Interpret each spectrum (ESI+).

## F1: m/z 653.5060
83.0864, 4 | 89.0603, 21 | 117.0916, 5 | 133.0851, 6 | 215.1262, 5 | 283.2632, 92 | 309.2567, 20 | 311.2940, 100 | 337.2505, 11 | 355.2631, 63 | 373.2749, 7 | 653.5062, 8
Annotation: Fragments with one fitting formula: 117.0916 C6H13O2+, 89.0603 C4H9O2+. Retention 9.9 min.

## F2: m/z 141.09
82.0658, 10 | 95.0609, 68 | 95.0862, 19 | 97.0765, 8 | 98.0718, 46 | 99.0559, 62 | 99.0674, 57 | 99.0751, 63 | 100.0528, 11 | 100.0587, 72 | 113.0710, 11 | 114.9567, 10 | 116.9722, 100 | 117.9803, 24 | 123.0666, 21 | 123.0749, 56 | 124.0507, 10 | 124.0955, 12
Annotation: Fragments with one fitting formula: 113.0710 C5H9N2O+, 99.0559 C4H7N2O+, 97.0765 C5H9N2+, 95.0862 C7H11+, 95.0609 C5H7N2+, 82.0658 C5H8N+. Retention 10.1 min.

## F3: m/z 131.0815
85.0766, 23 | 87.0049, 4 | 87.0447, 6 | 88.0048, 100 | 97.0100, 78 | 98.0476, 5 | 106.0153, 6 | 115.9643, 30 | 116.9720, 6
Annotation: Fragments with one fitting formula: 87.0447 C4H7O2+, 85.0766 C4H9N2+. Retention 10.3 min.

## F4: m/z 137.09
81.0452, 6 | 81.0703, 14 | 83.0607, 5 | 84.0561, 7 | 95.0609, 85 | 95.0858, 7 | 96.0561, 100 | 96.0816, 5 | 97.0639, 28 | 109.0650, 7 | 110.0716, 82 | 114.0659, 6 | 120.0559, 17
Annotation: No annotation. Retention 10.4 min.

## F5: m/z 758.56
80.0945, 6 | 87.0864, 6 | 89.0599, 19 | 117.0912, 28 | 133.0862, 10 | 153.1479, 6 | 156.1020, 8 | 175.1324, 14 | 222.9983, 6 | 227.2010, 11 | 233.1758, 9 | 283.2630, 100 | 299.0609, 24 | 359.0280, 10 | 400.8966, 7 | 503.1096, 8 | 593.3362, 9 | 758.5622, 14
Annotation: Fragments with one fitting formula: 156.1020 C8H14NO2+, 117.0912 C6H13O2+, 89.0599 C4H9O2+. Retention 10.4 min.

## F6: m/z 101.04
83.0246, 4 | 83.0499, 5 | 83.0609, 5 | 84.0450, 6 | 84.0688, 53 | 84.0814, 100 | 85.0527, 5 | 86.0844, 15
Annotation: No confident match or formula. Retention 10.5 min.

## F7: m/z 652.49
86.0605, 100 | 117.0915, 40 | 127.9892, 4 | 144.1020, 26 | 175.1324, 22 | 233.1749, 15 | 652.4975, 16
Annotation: Fragments with one fitting formula: 144.1020 C7H14NO2+, 117.0915 C6H13O2+, 86.0605 C4H8NO+. Retention 10.7 min.

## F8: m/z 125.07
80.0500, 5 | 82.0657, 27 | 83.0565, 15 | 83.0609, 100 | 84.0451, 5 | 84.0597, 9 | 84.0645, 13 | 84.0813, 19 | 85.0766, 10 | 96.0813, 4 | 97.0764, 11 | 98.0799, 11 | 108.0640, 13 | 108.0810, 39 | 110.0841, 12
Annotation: Fragments with one fitting formula: 97.0764 C5H9N2+, 85.0766 C4H9N2+, 84.0451 C4H6NO+, 83.0609 C4H7N2+, 82.0657 C5H8N+, 80.0500 C5H6N+. Retention 11.1 min.

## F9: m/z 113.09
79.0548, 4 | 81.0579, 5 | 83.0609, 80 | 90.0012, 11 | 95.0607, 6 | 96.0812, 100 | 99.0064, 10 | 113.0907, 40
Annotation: No confident match or formula. Retention 11.1 min.

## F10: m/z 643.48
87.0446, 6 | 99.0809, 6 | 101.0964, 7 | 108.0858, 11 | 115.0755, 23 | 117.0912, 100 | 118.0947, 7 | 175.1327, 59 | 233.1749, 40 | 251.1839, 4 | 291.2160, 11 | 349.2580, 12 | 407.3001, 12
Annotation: Fragments with one fitting formula: 117.0912 C6H13O2+, 115.0755 C6H11O2+, 101.0964 C6H13O+, 99.0809 C6H11O+, 87.0446 C4H7O2+. Retention 11.4 min.

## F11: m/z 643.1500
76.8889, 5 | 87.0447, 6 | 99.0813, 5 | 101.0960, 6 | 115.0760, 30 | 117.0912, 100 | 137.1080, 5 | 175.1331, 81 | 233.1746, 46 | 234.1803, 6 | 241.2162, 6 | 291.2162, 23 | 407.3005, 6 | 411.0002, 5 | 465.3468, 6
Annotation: Fragments with one fitting formula: 137.1080 C8H13N2+, 117.0912 C6H13O2+, 115.0760 C6H11O2+, 87.0447 C4H7O2+. Retention 11.4 min.

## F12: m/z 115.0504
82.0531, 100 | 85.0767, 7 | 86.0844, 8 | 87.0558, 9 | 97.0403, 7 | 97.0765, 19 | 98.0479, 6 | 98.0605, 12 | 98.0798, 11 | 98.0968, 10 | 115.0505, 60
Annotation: Fragments with one fitting formula: 97.0403 C4H5N2O+, 87.0558 C3H7N2O+. Retention 11.5 min.

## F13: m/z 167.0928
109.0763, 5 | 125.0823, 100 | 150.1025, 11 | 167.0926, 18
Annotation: Fragments with one fitting formula: 125.0823 C5H9N4+, 109.0763 C6H9N2+. Retention 11.6 min.

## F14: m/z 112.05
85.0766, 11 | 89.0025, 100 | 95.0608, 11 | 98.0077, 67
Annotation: Unknown. Retention 11.7 min.

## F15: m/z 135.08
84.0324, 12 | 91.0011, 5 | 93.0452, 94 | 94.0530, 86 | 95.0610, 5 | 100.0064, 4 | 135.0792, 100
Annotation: Fragments with one fitting formula: 95.0610 C5H7N2+, 93.0452 C5H5N2+. Retention 11.7 min.

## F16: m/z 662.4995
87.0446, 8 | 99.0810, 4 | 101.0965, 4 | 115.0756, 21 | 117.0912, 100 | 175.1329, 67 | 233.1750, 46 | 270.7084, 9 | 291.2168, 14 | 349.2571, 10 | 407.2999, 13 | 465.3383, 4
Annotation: Fragments with one fitting formula: 117.0912 C6H13O2+, 115.0756 C6H11O2+, 87.0446 C4H7O2+. Retention 11.8 min.

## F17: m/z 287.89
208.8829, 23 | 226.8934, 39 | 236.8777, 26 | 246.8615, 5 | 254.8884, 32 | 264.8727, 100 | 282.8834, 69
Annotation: Likely inorganic or metal-containing ion. Confidence 0.80. Retention 12.0 min.

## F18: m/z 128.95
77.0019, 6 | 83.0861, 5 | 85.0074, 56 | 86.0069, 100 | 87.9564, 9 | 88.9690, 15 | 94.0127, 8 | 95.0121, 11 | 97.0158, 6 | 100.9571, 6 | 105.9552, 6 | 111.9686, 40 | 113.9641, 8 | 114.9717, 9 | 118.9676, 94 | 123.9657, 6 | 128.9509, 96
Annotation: Not annotated. Retention 12.0 min.

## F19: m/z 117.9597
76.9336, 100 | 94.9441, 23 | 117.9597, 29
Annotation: Likely inorganic or metal-containing ion. A better scan would help confirm this. Confidence 0.75. Retention 12.0 min.

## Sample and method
Organism or sample type: Homo sapiens
Instrument: Q Exactive
Run details: method: Q Exactive; material: feces
Project: AMG SeedGrant
